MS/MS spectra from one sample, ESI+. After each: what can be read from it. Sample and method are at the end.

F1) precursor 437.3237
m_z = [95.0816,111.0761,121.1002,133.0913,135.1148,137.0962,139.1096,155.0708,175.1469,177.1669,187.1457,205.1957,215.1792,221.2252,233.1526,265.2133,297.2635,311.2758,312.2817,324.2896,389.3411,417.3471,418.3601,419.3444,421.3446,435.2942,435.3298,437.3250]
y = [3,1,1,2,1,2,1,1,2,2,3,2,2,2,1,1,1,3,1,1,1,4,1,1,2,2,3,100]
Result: Tentative composition C24H46NaO5+. Another ion of the same compound would help confirm this. Observed at 5.6 min.

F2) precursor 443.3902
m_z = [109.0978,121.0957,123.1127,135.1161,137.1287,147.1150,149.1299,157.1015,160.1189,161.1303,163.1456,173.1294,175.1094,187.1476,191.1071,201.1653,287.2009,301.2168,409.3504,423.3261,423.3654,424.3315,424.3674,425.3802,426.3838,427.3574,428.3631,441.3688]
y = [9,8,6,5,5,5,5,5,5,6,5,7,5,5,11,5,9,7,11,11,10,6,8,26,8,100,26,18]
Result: Tentative composition C30H51O2+. Observed at 5.6 min.

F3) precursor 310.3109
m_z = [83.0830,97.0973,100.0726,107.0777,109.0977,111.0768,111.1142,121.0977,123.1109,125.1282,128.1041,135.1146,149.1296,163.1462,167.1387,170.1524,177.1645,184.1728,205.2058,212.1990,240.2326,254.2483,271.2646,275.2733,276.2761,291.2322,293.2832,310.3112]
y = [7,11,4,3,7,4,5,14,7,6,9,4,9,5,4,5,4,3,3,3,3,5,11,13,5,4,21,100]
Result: Likely the lipid FA 20:1 amide (C20H39NO, [M+H]+). Observed at 5.6 min.

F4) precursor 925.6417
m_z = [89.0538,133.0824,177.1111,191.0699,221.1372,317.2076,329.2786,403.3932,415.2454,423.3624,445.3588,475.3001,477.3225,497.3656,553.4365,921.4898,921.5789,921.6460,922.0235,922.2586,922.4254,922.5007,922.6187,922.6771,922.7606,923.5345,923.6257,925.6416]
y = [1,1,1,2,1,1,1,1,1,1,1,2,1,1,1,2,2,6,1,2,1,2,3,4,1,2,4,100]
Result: Tentative composition C46H94NaO16+. Another ion of the same compound would help confirm this. Observed at 5.6 min.

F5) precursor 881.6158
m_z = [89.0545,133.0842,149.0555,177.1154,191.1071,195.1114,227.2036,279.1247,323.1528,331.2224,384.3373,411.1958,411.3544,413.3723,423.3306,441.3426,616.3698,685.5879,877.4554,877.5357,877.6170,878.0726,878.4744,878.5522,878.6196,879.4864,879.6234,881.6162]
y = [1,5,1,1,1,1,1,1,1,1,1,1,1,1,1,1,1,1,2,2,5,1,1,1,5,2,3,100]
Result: Tentative composition C44H90NaO15+. Another ion of the same compound would help confirm this. Observed at 5.6 min.

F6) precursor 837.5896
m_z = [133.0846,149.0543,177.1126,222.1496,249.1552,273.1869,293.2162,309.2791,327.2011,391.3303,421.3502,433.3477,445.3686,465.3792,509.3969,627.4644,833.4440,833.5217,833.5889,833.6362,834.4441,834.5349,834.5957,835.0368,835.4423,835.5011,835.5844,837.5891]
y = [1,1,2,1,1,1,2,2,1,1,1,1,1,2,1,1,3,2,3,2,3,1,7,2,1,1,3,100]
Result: Tentative composition C42H86NaO14+. Another ion of the same compound would help confirm this. Observed at 5.6 min.

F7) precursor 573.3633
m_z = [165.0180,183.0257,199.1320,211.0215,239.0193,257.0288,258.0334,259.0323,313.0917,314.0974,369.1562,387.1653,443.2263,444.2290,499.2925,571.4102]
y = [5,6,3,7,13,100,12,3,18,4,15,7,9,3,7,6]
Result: Ion C30H53O10+, likely [M+H]+ of C30H52O10; structure open. Observed at 5.6 min.

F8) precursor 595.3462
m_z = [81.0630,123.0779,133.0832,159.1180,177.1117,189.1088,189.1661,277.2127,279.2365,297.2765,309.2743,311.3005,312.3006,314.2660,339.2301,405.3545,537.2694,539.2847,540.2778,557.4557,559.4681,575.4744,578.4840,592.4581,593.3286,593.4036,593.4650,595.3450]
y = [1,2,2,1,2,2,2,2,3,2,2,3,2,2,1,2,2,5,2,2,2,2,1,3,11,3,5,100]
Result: Tentative composition C30H52NaO10+. Another ion of the same compound would help confirm this. Observed at 5.6 min.

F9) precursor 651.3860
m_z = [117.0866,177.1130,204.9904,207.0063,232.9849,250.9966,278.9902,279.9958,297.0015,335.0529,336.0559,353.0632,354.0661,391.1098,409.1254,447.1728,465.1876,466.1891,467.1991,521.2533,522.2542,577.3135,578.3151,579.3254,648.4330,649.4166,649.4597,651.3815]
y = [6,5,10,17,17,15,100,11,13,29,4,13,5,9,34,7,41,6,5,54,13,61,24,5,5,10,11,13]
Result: Candidate ion formulas, none certain: C37H56NaO8+ (87% of fragment height). Observed at 5.6 min.

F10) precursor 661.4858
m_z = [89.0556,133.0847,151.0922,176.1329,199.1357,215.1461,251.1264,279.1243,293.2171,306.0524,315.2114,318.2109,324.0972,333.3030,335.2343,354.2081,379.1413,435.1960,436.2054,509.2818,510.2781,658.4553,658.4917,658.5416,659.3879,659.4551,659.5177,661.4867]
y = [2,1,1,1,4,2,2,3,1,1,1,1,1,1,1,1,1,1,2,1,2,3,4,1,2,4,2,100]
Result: Ion formula C34H70NaO10+; adduct and structure open. Another ion of the same compound would help confirm this. Observed at 5.6 min.

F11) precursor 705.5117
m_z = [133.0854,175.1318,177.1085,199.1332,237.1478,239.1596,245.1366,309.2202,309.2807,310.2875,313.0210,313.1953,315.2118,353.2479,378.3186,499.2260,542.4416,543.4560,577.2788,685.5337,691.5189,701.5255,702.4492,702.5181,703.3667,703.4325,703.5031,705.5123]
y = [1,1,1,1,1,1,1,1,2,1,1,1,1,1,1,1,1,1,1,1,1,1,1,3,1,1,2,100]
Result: Tentative composition C36H74NaO11+. Another ion of the same compound would help confirm this. Observed at 5.6 min.

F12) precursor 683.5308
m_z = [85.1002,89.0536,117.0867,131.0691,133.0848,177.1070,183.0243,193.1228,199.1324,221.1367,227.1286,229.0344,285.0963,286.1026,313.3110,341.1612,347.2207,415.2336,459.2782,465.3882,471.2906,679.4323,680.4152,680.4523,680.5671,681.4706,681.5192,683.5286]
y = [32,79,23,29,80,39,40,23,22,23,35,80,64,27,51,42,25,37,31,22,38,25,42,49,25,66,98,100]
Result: Ion C36H75O11+, likely [M+H]+ of C36H74O11; structure open. Observed at 5.7 min.

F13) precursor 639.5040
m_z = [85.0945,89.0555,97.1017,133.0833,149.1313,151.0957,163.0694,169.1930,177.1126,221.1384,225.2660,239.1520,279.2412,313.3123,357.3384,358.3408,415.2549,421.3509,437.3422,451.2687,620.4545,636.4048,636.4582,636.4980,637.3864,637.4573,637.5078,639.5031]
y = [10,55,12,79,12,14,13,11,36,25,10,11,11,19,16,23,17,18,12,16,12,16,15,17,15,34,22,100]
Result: Tentative composition C34H71O10+. Observed at 5.7 min.

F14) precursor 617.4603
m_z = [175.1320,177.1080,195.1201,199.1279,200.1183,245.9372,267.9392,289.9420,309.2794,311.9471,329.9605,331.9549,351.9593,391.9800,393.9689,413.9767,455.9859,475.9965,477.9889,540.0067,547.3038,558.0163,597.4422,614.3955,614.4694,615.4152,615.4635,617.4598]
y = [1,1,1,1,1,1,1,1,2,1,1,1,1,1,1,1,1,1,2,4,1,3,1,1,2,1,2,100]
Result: Tentative composition C32H66NaO9+. Another ion of the same compound would help confirm this. Observed at 5.7 min.

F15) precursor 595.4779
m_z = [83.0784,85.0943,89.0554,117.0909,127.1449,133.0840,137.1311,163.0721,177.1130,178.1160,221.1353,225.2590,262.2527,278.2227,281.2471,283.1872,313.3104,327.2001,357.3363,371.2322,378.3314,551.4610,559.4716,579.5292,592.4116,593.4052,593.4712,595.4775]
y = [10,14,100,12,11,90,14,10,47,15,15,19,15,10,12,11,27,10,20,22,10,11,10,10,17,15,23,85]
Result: Ion C32H67O9+, likely [M+H]+ of C32H66O9; structure open. Observed at 5.7 min.

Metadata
Organism: Homo sapiens
MS platform: maXis
Clinical group: healthy
Material: skin
Project: DrugMetabolism
Tags: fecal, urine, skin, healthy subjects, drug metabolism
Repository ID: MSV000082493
